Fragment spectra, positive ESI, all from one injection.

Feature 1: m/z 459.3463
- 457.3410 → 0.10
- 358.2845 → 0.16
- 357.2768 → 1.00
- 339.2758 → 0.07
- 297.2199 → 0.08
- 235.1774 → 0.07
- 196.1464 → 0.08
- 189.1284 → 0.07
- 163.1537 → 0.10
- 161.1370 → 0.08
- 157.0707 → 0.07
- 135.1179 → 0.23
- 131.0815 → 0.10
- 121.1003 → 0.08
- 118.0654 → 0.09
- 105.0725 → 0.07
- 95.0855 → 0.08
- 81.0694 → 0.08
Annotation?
Ion formula probably C29H47O4+. Confidence 0.66. RT = 370 s.
Peaks:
- 81.0694: C6H9+
- 95.0855: C7H11+
- 121.1003: C9H13+
- 297.2199: C21H29O+ loss of C8H18O3
- 357.2768: C24H37O2+ loss of C5H10O2
- 358.2845: C24H38O2+•

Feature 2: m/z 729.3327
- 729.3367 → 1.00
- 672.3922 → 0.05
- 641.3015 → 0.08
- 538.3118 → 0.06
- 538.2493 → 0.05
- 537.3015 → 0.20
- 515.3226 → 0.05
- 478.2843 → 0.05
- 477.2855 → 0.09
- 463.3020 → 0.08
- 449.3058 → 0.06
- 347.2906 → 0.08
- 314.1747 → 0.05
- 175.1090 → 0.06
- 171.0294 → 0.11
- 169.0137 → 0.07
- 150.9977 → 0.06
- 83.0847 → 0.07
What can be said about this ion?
Fragments with one fitting formula: 83.0847 C6H11+. RT = 371 s

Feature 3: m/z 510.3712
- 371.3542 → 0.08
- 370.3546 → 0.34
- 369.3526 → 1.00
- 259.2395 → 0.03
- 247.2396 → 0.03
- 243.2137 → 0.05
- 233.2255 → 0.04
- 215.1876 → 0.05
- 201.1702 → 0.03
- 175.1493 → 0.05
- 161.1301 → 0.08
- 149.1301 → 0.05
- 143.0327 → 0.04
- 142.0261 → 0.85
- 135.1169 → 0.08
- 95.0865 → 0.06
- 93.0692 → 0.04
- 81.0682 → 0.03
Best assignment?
Likely CC(C)CCCC(C)C1CCC2C3CC=C4CC(OP(=O)(O)OCCN)CCC4(C)C3CCC12C or a close isomer (C29H52NO4P, [M+H]+). Likely class: Steroids and steroid derivatives. Confidence 0.75. RT = 372 s.
Possible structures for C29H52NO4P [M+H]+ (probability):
- CC(C)CCCC(C)C1CCC2C3CC=C4CC(OP(=O)(O)OCCN)CCC4(C)C3CCC12C: 0.35
- something else: 0.65
Peaks:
- 93.0692: C7H9+
- 135.1169: C10H15+
- 142.0261: C2H9NO4P+

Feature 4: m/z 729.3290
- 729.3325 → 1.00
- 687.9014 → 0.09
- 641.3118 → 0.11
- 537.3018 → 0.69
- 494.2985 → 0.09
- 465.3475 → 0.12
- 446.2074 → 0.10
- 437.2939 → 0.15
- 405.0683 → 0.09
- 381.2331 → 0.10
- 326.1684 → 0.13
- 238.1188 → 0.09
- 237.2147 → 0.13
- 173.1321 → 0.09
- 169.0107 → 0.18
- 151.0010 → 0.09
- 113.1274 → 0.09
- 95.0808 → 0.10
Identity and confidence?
Fragments with one fitting formula: 173.1321 C13H17+. RT = 372 s

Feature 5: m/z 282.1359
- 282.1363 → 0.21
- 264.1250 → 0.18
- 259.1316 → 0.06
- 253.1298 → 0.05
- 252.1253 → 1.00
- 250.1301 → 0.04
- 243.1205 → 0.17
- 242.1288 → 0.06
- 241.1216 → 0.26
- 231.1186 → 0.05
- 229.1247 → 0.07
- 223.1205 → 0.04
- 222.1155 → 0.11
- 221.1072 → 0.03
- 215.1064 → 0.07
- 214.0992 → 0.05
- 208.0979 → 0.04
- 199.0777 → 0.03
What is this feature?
Candidate ion formulas, none certain: C14H21ClN3O+, score 0.68; C13H21N3O2P+, score 0.11; C11H24NO5S+, score 0.10. Top candidate: [M+H]+ of C14H20ClN3O. If C14H21ClN3O+: fragments: 264.1250 C14H19ClN3+, 252.1253 C13H19ClN3+, 242.1288 C13H21ClNO+, 214.0992 C11H17ClNO+. Neutral losses: H2O to 264.1250, CH2O to 252.1253. RT = 374 s

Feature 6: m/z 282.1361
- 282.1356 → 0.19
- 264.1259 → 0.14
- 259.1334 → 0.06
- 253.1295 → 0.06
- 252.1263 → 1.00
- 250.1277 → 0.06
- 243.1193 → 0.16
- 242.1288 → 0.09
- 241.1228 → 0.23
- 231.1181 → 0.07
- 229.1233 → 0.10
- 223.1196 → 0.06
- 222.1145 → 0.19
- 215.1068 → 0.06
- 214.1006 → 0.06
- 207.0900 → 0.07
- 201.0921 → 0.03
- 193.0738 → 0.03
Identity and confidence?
Candidate ion formulas, none certain: C14H21ClN3O+, score 0.36; C13H21N3O2P+, score 0.11; C11H24NO5S+, score 0.08. Neutral losses: H2O to 264.1259, CH2O to 252.1263, C2H4O2 to 222.1145. RT = 375 s

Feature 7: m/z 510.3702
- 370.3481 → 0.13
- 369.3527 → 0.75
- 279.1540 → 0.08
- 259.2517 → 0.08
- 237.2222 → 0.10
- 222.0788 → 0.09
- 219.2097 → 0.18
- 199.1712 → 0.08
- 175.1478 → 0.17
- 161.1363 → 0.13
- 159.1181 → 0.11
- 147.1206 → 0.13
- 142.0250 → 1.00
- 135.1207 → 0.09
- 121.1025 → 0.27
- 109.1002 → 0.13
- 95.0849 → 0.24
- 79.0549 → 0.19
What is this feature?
Likely CC(C)CCCC(C)C1CCC2C3CC=C4CC(OP(=O)(O)OCCN)CCC4(C)C3CCC12C or a close isomer (C29H52NO4P, [M+H]+). Likely class: Steroids and steroid derivatives. Confidence 0.76. RT = 375 s.
Possible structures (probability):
- CC(C)CCCC(C)C1CCC2C3CC=C4CC(OP(=O)(O)OCCN)CCC4(C)C3CCC12C as [M+H]+: 0.29
- CC(C)CCCC(C)C1CCC2C3CC=C4CC(OP5(=O)OCCO5)CCC4(C)C3CCC12C as [M+NH4]+: 0.09
- something else: 0.62
Peaks:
- 79.0549: C6H7+
- 95.0849: C7H11+
- 109.1002: C8H13+
- 142.0250: C2H9NO4P+
- 175.1478: C13H19+
- 219.2097: C16H27+

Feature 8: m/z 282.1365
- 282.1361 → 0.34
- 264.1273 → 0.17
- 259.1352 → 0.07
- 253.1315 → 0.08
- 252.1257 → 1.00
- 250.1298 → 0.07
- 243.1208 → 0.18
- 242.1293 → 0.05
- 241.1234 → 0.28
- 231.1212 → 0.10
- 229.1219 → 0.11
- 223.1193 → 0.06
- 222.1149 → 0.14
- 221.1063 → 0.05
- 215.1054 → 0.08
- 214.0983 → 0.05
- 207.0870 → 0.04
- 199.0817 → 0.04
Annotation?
Candidate ion formulas, none certain: C14H21ClN3O+, score 0.26; C13H21N3O2P+, score 0.08. Neutral losses: CH2O to 252.1257, C2H4O2 to 222.1149. RT = 375 s

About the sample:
Organism: Homo sapiens
Instrument: maXis
Material: feces
Clinical group: liver cirrhosis
Extract: methanol-water (1:1)
Method: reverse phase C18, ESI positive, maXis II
Study: twin study
Keywords: fecal, NAFLD, twins
